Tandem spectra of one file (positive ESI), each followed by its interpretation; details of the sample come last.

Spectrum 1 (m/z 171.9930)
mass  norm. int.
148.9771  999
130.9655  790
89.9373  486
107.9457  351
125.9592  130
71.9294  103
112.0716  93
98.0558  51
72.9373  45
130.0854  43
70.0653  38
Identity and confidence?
Likely inorganic or metal-containing ion. (p = 0.80). Observed at 6.9 min.

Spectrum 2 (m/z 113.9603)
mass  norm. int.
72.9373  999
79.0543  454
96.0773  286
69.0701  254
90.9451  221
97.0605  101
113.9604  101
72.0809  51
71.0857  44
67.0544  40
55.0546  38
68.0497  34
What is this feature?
Formula: undetermined. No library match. Observed at 6.8 min.

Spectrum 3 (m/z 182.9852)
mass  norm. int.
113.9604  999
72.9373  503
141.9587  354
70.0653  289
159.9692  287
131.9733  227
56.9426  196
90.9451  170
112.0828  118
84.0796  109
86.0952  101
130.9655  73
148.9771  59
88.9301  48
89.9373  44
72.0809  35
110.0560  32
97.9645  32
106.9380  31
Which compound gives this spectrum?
Likely inorganic or metal-containing ion. (p = 0.80). Observed at 6.9 min.

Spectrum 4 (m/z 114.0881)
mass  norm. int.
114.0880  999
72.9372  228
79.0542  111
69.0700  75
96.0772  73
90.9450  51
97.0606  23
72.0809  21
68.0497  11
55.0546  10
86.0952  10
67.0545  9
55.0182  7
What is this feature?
Precursor loses NH3 to 97.0606, H2O to 96.0772. Formula: undetermined. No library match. Observed at 6.8 min.

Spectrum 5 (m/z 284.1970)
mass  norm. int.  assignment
284.1968  999  precursor
208.1080  579  C12H16O3+•
100.0713  364
220.1080  251
266.1863  249  C14H24N3O2+ loss of H2O
190.0974  195  C12H14O2+•
114.0880  170
252.1343  159
162.1026  148  C11H14O+•
171.1128  144  C8H15N2O2+ loss of C6H11NO
154.0863  99  C8H12NO2+ loss of C6H14N2O
72.0809  92  C4H10N+
70.0653  66  C4H8N+
84.0796  54  C5H10N+
174.1026  48
72.0445  46  C3H6NO+
86.0952  42  C5H12N+ loss of C9H14N2O3
153.1023  40  C8H13N2O+ loss of C6H13NO2
85.0635  38
171.1492  28  C9H19N2O+ loss of C5H7NO2
150.0913  25  C9H12NO+ loss of C5H14N2O2
112.0716  24
252.1705  24  C13H22N3O2+ loss of CH4O
178.0974  23
108.0396  22
212.1756  22
266.1387  20
126.0531  20
Best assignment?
Ion formula probably C14H26N3O3+. Another ion of the same compound would help confirm this. (p = 0.54). Observed at 7.0 min.

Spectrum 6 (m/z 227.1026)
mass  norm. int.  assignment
116.0672  999
70.0653  951  C4H8N+ loss of C6H7NO4
84.0432  899  C4H6NO+ loss of C6H9NO3
209.0921  430  C10H13N2O3+ loss of H2O
227.1026  349  precursor
181.0972  332  C9H13N2O2+ loss of CH2O2
167.0638  115
209.0742  60
112.0715  59
84.0796  35
72.0809  33
Which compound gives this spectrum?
Ion formula C10H15N2O4+; adduct and structure open. A better scan would help confirm this. (p = 0.98). Observed at 6.9 min.

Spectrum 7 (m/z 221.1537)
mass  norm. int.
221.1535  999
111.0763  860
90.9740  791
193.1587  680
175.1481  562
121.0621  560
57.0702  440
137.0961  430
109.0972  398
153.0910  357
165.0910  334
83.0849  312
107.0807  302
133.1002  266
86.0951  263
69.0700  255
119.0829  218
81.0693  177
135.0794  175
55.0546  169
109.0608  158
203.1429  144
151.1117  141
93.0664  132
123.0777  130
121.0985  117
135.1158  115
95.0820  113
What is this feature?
Precursor loses CO to 193.1587, CH2O2 to 175.1481, C4H8 to 165.0910, C5H8 to 153.0910. Fragments with one fitting formula: 83.0849 C6H11+, 81.0693 C6H9+, 69.0700 C5H9+. Formula: undetermined. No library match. Observed at 6.8 min.

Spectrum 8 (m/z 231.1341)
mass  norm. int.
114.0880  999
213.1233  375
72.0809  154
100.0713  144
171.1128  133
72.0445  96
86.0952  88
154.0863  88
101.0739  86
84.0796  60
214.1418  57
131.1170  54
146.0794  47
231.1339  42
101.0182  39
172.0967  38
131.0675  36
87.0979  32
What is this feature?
Ion formula probably C10H19N2O4+. Another ion of the same compound would help confirm this. Observed at 6.8 min.

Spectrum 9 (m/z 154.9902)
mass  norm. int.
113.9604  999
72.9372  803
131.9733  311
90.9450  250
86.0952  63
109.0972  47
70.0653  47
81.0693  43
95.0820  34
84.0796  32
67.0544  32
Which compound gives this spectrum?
Likely inorganic or metal-containing ion. (p = 0.80). Observed at 6.9 min.

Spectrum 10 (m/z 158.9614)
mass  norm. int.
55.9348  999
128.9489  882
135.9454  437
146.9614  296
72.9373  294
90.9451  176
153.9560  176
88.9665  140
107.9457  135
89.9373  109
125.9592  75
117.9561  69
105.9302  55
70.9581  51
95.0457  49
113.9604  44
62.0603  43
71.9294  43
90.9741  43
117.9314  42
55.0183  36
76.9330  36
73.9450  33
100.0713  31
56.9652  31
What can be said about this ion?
Likely inorganic or metal-containing ion. (p = 0.80). Observed at 6.9 min.

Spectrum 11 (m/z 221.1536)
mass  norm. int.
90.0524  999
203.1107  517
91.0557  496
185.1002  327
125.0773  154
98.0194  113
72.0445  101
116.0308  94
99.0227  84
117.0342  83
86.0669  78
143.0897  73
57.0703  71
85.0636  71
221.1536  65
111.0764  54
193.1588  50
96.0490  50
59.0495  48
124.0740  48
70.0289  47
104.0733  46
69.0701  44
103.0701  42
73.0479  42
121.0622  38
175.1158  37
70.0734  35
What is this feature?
Likely formula C14H20O2 ([M+H]+, ion C14H21O2+). Much of the strong signal is not assigned to this ion. Observed at 6.9 min.

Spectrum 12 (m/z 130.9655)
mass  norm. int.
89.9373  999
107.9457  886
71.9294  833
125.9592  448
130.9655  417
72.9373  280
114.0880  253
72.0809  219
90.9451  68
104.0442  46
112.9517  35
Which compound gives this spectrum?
Likely inorganic or metal-containing ion. (p = 0.80). Observed at 6.9 min.

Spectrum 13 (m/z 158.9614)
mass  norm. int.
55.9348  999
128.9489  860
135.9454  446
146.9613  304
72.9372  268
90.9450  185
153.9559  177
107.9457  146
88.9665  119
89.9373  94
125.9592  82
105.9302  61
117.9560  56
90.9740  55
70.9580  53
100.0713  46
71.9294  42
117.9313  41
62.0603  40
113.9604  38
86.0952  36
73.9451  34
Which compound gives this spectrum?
Likely inorganic or metal-containing ion. (p = 0.80). Observed at 6.8 min.

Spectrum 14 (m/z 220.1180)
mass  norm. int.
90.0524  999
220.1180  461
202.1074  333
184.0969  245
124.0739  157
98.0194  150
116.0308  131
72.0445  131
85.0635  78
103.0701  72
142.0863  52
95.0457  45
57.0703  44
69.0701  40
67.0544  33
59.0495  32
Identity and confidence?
[M+H]+ of C9H17NO5; best candidate, uncertain: pantothenic acid, CC(C)(CO)C(O)C(=O)NCCC(=O)O. Observed at 6.9 min.

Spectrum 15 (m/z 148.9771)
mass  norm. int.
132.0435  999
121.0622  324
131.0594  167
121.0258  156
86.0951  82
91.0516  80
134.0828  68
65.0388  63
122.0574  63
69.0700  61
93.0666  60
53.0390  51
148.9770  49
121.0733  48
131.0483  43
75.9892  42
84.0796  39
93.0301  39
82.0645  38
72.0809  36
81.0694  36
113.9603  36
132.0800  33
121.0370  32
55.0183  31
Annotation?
Probably not a sample metabolite as such: iron adduct ion, FeC2H7NO3+. A better scan would help confirm this. (p = 0.95). Observed at 6.9 min.

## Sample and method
Sample origin: Caenorhabditis elegans
Instrument: Q Exactive HF
Genotype: cest-33 mutant
Material: spent medium (exo-metabolome)
Method: positive ion mode
Data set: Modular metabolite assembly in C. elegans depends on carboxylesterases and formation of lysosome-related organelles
